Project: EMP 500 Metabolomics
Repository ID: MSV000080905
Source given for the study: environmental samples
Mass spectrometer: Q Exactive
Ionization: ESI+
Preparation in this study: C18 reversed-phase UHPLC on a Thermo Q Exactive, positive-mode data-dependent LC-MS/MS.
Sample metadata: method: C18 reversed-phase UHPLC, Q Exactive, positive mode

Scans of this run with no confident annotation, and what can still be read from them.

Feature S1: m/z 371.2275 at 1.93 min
89.0597	100 C4H9O2+ from *CCOCCO
133.0859	51 C6H13O3+ from *CCOCCOCCO
177.1123	11 C8H17O4+ from *CCOCCOCCOCCO
73.0287	8 C3H5O2+
87.0441	5 C4H7O2+
327.2018	5 C14H31O8+ (C2H4O lost)
Annotation: [M+H]+ of C16H34O9, probably Octaethylene glycol, OCCOCCOCCOCCOCCOCCOCCOCCO. Likely class: Organooxygen compounds.
Chance of each structure for C16H34O9 [M+H]+: Octaethylene glycol, OCCOCCOCCOCCOCCOCCOCCOCCO, p=73%; none of these, p=27%

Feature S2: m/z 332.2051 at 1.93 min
173.1285	100
332.2070	68 precursor
272.1852	66 C14H26NO4+ (C2H4O2 lost)
86.0965	35 C5H12N+
149.0598	29 C9H9O2+
201.1233	26
187.0967	24 C9H15O4+
269.1382	18 C14H21O5+ (C2H9NO lost)
99.0441	16 C5H7O2+
167.0700	12 C9H11O3+
251.1272	11 C14H19O4+ (C2H11NO2 lost)
183.1014	11 C10H15O3+
137.0597	10 C8H9O2+
109.0648	10 C7H9O+
Annotation: Ion formula probably C16H30NO6+. A better scan would help confirm this.

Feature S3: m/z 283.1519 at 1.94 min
283.1505	100 precursor
89.0597	79 C4H9O2+
133.0859	35 C6H13O3+
265.1410	26 C13H22NaO4+ (H2O lost)
239.1487	9
99.0440	8 C5H7O2+
247.1315	7
73.0286	7 C3H5O2+
177.1118	6 C8H17O4+
189.0909	6
123.0803	5 C8H11O+
87.0441	5 C4H7O2+
205.1222	5 C13H17O2+ (H7NaO3 lost)
187.1119	4 C13H15O+ (H9NaO4 lost)
Annotation: Ion formula probably C13H24NaO5+. A better scan would help confirm this.

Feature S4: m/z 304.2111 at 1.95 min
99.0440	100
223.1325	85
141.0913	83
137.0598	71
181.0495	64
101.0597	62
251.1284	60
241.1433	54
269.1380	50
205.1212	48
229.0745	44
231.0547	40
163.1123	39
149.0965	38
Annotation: Candidate ion formulas, none certain: C15H30NO5+ 0.51. Under C15H30NO5+: fragment formulas: 241.1433 C13H21O4+, 223.1325 C13H19O3+, 205.1212 C13H17O2+, 163.1123 C11H15O+, 149.0965 C10H13O+, 141.0913 C8H13O2+, 137.0598 C8H9O2+, 101.0597 C5H9O2+, 99.0440 C5H7O2+. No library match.

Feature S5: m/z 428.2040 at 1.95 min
184.0735	100 C5H15NO4P+
104.1070	91 C5H14NO+
86.0965	17 C5H12N+
120.0811	16 C8H10N+
72.0812	10 C4H10N+
89.0598	10 C4H9O2+
73.0287	10 C3H5O2+
219.1491	9
181.0496	4 C9H9O4+
70.0656	4 C4H8N+
123.0440	4
85.0284	4
109.0646	4
107.0857	4
Annotation: Likely the lipid LPC 9:1;O2 (C17H34NO9P, [M+H]+).

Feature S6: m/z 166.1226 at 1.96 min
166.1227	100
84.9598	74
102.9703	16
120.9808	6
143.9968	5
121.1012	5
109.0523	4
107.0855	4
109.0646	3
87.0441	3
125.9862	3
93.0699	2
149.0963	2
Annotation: Composition C10H16NO+; not identified further. A better scan would help confirm this.

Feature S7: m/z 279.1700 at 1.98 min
86.0965	100 C5H12N+
120.0807	47 C8H10N+
166.0863	11 C9H12NO2+
211.0759	4
109.0648	4
Annotation: Tentatively H-Leu-Phe-OH, CC(C)CC(N)C(=O)NC(Cc1ccccc1)C(=O)O or a related isomer (C15H22N2O3, [M+H]+). Likely class: Carboxylic acids and derivatives.
Chance of each structure for C15H22N2O3 [M+H]+: H-Leu-Phe-OH, CC(C)CC(N)C(=O)NC(Cc1ccccc1)C(=O)O, p=51%; H-Ile-Phe, CCC(C)C(N)C(=O)NC(Cc1ccccc1)C(=O)O, p=6%; none of these, p=43%

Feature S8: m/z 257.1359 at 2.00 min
257.1357	100 precursor
111.0804	22 C7H11O+
89.0597	10 C4H9O2+
99.0440	10 C5H7O2+
133.0859	5 C6H13O3+
95.0854	5 C7H11+
141.0911	5 C8H13O2+
123.0803	4 C8H11O+
117.0545	4 C5H9O3+
95.0491	4 C6H7O+
137.0961	3 C9H13O+
153.0910	3 C9H13O2+
239.1454	3
109.0646	3 C7H9O+
Annotation: Ion C11H22NaO5+, likely [M+Na]+ of C11H22O5; structure open. This ion alone may not settle the call.

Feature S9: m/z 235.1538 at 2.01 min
125.0961	100 C8H13O+
97.1012	91 C7H13+
217.1434	47 C11H21O4+ (H2O lost)
55.0547	33 C4H7+
83.0856	29 C6H11+
107.0855	29 C8H11+
143.1067	27 C8H15O2+ (C3H8O3 lost)
79.0544	20 C6H7+
109.0285	16 C6H5O2+
81.0700	12 C6H9+
67.0546	9 C5H7+
81.0337	9 C5H5O+
69.0702	8 C5H9+
69.0337	7 C4H5O+
Annotation: Tentatively the lipid MG 8:0;O (C11H22O5, [M+H]+).

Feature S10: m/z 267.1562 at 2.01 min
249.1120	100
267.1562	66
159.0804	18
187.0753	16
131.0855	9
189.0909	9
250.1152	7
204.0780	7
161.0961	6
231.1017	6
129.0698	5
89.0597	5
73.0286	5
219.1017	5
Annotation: Ion formula probably C13H24NaO4+. This ion alone may not settle the call. Much of the strong signal is not assigned to this ion.

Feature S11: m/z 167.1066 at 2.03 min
84.9598	100
107.0855	94 C8H11+ (C2H4O2 lost)
149.0961	93 C10H13O+ (H2O lost)
167.1067	70 precursor
109.0647	35 C7H9O+ (C3H6O lost)
121.1011	29 C9H13+ (CH2O2 lost)
102.9702	22
109.0284	18 C6H5O2+ (C4H10 lost)
93.0698	13 C7H9+ (C3H6O2 lost)
81.0700	13 C6H9+ (C4H6O2 lost)
79.0543	10 C6H7+ (C4H8O2 lost)
120.9807	10
131.0855	8 C10H11+ (2 H2O lost)
97.0647	7 C6H9O+ (C4H6O lost)
Annotation: Composition C10H15O2+; not identified further.

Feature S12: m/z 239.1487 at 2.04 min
89.0597	100 C4H9O2+
133.0859	38 C6H13O3+
217.0748	23
195.1224	9 C8H19O5+ (C2H4O lost)
73.0287	9 C3H5O2+
235.0854	8
199.0641	8
221.1656	8
239.1489	6 precursor
95.0491	6 C6H7O+
221.1176	5
179.1068	5
123.0804	4 C8H11O+
99.0441	4 C5H7O2+
Annotation: Tentatively pentaethylene glycol, OCCOCCOCCOCCOCCO or a related isomer (C10H22O6, [M+H]+).
Chance of each structure for C10H22O6 [M+H]+: pentaethylene glycol, OCCOCCOCCOCCOCCO, p=43%; none of these, p=57%

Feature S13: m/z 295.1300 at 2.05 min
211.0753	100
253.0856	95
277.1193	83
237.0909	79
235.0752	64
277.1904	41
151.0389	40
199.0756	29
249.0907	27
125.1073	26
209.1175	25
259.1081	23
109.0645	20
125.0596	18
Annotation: Losses from the precursor: H2O to 277.1193, 2 H2O to 259.1081. By mass alone: 125.1073 C7H13N2+. Formula: undetermined. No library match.

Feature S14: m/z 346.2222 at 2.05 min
283.1530	100 C15H23O5+ (C2H9NO lost)
265.1435	84 C15H21O4+ (C2H11NO2 lost)
183.1017	59 C10H15O3+
99.0441	43 C5H7O2+
89.0598	38 C4H9O2+
123.0803	36 C8H11O+
247.1328	35 C15H19O3+ (C2H13NO3 lost)
125.0596	33 C7H9O2+
293.1742	33 C17H25O4+ (2 H2O + NH3 lost)
165.0908	31 C10H13O2+
121.1011	31 C9H13+
95.0491	30 C6H7O+
125.0961	30 C8H13O+
93.0699	30 C7H9+
Annotation: Ion C17H32NO6+, likely [M+NH4]+ of C17H28O6; structure open.

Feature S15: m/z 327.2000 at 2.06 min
89.0597	100 C4H9O2+
133.0859	51 C6H13O3+
73.0287	11 C3H5O2+
177.1123	11 C8H17O4+
283.1750	10 C12H27O7+ (C2H4O lost)
175.0388	8
296.1845	7
99.0439	6 C5H7O2+
87.0440	6 C4H7O2+
109.0649	5 C7H9O+
164.0705	5
125.0960	5 C8H13O+
95.0492	5 C6H7O+
107.0854	4 C8H11+
Annotation: [M+H]+ of C14H30O8; best candidate, uncertain: heptaethylene glycol, OCCOCCOCCOCCOCCOCCOCCO. Likely class: Organooxygen compounds.
Chance of each structure for C14H30O8 [M+H]+: heptaethylene glycol, OCCOCCOCCOCCOCCOCCOCCO, p=70%; none of these, p=30%

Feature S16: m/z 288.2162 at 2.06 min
207.1380	100 C13H19O2+ (C2H11NO2 lost)
225.1485	70 C13H21O3+ (C2H9NO lost)
149.0962	55 C10H13O+
99.0440	52 C5H7O2+
109.0648	40 C7H9O+
174.0760	35 C7H12NO4+
107.0856	33 C8H11+
97.0648	33 C6H9O+
128.0706	32
235.1329	27
253.1434	26
167.1061	26
133.1011	25 C10H13+
101.0595	24 C5H9O2+
Annotation: Ion formula probably C15H30NO4+.

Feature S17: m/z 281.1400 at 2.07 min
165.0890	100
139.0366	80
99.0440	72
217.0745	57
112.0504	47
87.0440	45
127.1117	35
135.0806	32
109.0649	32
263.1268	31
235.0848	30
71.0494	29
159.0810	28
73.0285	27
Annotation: By mass alone: 135.0806 C9H11O+, 109.0649 C7H9O+, 87.0440 C4H7O2+, 73.0285 C3H5O2+, 71.0494 C4H7O+. Formula: undetermined. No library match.

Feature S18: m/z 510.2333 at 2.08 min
295.1320	100
277.1218	87 C19H17O2+
253.0868	49 C16H13O3+
237.0909	37 C16H13O2+
211.0753	36 C14H11O2+
313.1424	35 C19H21O4+
235.0752	18 C16H11O2+
253.1229	14 C17H17O2+
259.1116	14 C19H15O+
249.0909	11 C17H13O2+
296.1352	11
225.0912	9 C15H13O2+
278.1249	8
249.1277	7 C18H17O+
Annotation: Ion C25H36NO10+, likely [M+NH4]+ of C25H32O10; structure open.

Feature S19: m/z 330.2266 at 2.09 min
209.1172	100
151.0756	69 C9H11O2+
99.0439	60 C5H7O2+
137.0598	56 C8H9O2+
123.0806	49 C8H11O+
249.1486	47 C15H21O3+ (C2H11NO2 lost)
267.1584	46 C15H23O4+ (C2H9NO lost)
95.0491	45 C6H7O+
127.1115	43 C8H15O+
155.1067	43 C9H15O2+
95.0854	42 C7H11+
109.0647	41 C7H9O+
107.0854	37 C8H11+
125.0597	36 C7H9O2+
Annotation: Ion formula probably C17H32NO5+.

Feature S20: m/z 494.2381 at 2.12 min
279.1374	100
297.1479	59 C19H21O3+
237.0909	31 C16H13O2+
261.1270	22 C19H17O+
211.0753	11 C14H11O2+
223.0757	11 C15H11O2+
280.1403	9
223.1112	7 C16H15O+
251.1055	7 C17H15O2+
133.0646	5 C9H9O+
298.1515	5
251.1448	4
181.0493	4
225.0908	4
Annotation: Composition C25H36NO9+; not identified further.

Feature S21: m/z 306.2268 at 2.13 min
59.0496	100 C3H7O+
164.0706	51
167.0680	40
125.0962	35 C8H13O+
243.1586	33 C13H23O4+ (C2H9NO lost)
143.1068	33 C8H15O2+
107.0856	31 C8H11+
181.0495	29
87.0441	28 C4H7O2+
101.0598	27 C5H9O2+
207.1379	25 C13H19O2+ (C2H13NO3 lost)
249.1092	24
289.1385	24
260.1758	24
Annotation: Composition C15H32NO5+; not identified further. A better scan would help confirm this.

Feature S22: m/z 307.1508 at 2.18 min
307.1508	100 precursor
133.1010	13 C10H13+
87.0441	10 C4H7O2+
151.1118	9 C10H15O+
249.1111	7
289.1401	7 C15H22NaO4+ (H2O lost)
109.1012	7 C8H13+
167.0682	6 C7H12NaO3+
161.0962	5 C11H13O+
179.1066	5 C11H15O2+
99.0442	5 C5H7O2+
215.1278	4 C11H19O4+ (C4H5NaO lost)
164.0704	4
95.0491	4 C6H7O+
Annotation: Ion C15H24NaO5+, likely [M+Na]+ of C15H24O5; structure open.

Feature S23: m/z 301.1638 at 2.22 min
132.0291	100
245.0695	59
89.0597	52 C4H9O2+
163.1118	49 C11H15O+
188.0917	49
121.1011	40 C9H13+
301.1626	34 precursor
145.1012	32 C11H13+
135.1167	32 C10H15+
227.0588	32
107.0491	31 C7H7O+
133.0859	29 C6H13O3+
93.0699	27 C7H9+
142.0862	25
Annotation: Ion formula probably C15H25O6+. A better scan would help confirm this.

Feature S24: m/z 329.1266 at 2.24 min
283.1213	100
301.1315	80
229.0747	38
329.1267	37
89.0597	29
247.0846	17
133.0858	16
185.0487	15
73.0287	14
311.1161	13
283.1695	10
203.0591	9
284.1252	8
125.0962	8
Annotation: Losses from the precursor: H2O to 311.1161, CO to 301.1315, CH2O2 to 283.1213. By mass alone: 125.0962 C8H13O+, 89.0597 C4H9O2+, 73.0287 C3H5O2+. Candidate ion formulas, none certain: C15H22ClN2O4+ 0.12. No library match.

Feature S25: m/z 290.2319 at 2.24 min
227.1643	100 C13H23O3+ (C2H9NO lost)
209.1536	77 C13H21O2+ (C2H11NO2 lost)
127.1117	41 C8H15O+
109.1012	29 C8H13+
151.1118	18 C10H15O+
191.1431	18 C13H19O+ (C2H13NO3 lost)
123.0804	12 C8H11O+
99.0440	9 C5H7O2+
71.0494	9 C4H7O+
85.0649	9 C5H9O+
133.1011	7 C10H13+
173.1324	7 C13H17+
228.1676	6
125.0959	6 C8H13O+
Annotation: Ion C15H32NO4+, likely [M+NH4]+ of C15H28O4; structure open.

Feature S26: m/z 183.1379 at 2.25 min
123.1167	100 C9H15+ (C2H4O2 lost)
95.0855	76 C7H11+ (C4H8O2 lost)
71.0494	41 C4H7O+
113.9636	38
141.1273	36 C9H17O+ (C2H2O lost)
125.0960	33 C8H13O+ (C3H6O lost)
123.0804	30 C8H11O+ (C3H8O lost)
125.0596	27 C7H9O2+ (C4H10 lost)
89.0597	25
165.0909	24
123.0440	24
95.0491	23 C6H7O+ (C5H12O lost)
81.0700	20 C6H9+
137.0961	20 C9H13O+ (C2H6O lost)
Annotation: Ion C11H19O2+, likely [M+H]+ of C11H18O2; structure open.

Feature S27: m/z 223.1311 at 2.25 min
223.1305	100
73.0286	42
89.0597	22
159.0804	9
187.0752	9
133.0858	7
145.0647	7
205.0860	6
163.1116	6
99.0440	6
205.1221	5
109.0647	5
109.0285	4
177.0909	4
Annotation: By mass alone: 109.0285 C6H5O2+, 89.0597 C4H9O2+, 73.0286 C3H5O2+. Formula: undetermined. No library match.

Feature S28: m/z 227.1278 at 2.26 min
109.1011	100 C8H13+
227.1278	89 precursor
125.0960	76 C8H13O+
151.1117	63 C10H15O+ (C2H4O3 lost)
209.1535	52
123.0803	49 C8H11O+
133.1010	40 C10H13+ (C2H6O4 lost)
127.1116	35 C8H15O+
97.1011	33 C7H13+
99.0440	29 C5H7O2+
71.0494	28 C4H7O+
173.1324	28
107.0854	27 C8H11+
191.1429	27
Annotation: Composition C12H19O4+; not identified further. A better scan would help confirm this.

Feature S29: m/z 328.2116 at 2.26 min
89.0597	100
133.0859	57
73.0286	25 C3H5O2+
283.1757	23
109.0648	14 C7H9O+
183.1018	13 C10H15O3+
99.0441	12 C5H7O2+
123.0804	12 C8H11O+
177.1122	12
125.0961	11 C8H13O+
95.0490	9 C6H7O+
107.0853	8 C8H11+
97.0647	8 C6H9O+
165.0911	7 C10H13O2+
Annotation: Ion formula probably C17H30NO5+.
